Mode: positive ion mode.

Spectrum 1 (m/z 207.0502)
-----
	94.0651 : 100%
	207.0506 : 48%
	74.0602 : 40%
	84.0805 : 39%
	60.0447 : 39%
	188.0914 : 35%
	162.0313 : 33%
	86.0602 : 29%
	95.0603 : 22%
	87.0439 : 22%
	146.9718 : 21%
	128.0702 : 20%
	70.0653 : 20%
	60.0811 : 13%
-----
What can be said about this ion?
Small ions: 128.0702 C6H10NO2+, 87.0439 C4H7O2+, 86.0602 C4H8NO+, 60.0447 C2H6NO+. No formula scored well. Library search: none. Observed at 0.3 min.

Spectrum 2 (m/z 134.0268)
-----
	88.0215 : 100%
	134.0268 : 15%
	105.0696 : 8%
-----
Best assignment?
Likely Thiazolidine-4-carboxylic acid, O=C(O)C1CSCN1 (C4H7NO2S, [M+H]+). Class: Carboxylic acids and derivatives. Observed at 1.9 min.
Candidates for C4H7NO2S [M+H]+, with the chance of each: Thiazolidine-4-carboxylic acid, O=C(O)C1CSCN1, p=84%; not listed, p=16%
Peaks: 88.0215 = C3H6NS+ (CH2O2 lost); 134.0268 = precursor

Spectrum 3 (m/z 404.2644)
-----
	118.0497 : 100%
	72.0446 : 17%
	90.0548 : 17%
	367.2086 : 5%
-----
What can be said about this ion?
Best ion formula, uncertain: C20H38NO7+. Another ion of the same compound would help confirm this. Observed at 3.9 min.

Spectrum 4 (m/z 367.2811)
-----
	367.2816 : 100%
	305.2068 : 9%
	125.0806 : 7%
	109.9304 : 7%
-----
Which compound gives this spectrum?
Best ion formula, uncertain: C20H40NaO4+. Another ion of the same compound would help confirm this. Observed at 4.7 min.

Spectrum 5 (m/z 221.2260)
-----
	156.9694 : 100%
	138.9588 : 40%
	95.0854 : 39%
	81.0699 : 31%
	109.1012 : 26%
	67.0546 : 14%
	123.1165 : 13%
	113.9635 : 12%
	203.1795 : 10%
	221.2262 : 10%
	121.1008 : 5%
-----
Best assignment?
Ion formula C16H29+; adduct and structure open. This scan alone may not settle the call. Some main peaks are unassigned, so the spectrum may be mixed. Observed at 7.5 min.

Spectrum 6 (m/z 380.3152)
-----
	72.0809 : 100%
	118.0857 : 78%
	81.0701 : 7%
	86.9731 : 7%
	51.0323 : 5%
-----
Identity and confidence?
Probably FA 18:2 amide of norvaline, C23H41NO3, as [M+H]+. Observed at 7.7 min.
Peaks: 72.0809 = C4H10N+; 81.0701 = C6H9+; 118.0857 = C5H12NO2+

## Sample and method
Source: Mus musculus
Acquired on: Q Exactive
Study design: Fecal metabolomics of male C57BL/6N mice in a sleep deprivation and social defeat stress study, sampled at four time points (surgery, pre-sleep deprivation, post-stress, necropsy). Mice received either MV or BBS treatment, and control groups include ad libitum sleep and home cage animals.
Strain: C57BL/6N
Extract: methanol-water (1:1)
Latitude and longitude as deposited: 42.06 N, 87.67 W
Method: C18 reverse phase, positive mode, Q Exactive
Treatment: BBS (control)
Time: necropsy
Material: stool
Sleep: sleep deprivation
Project: ONR Primary - Stool
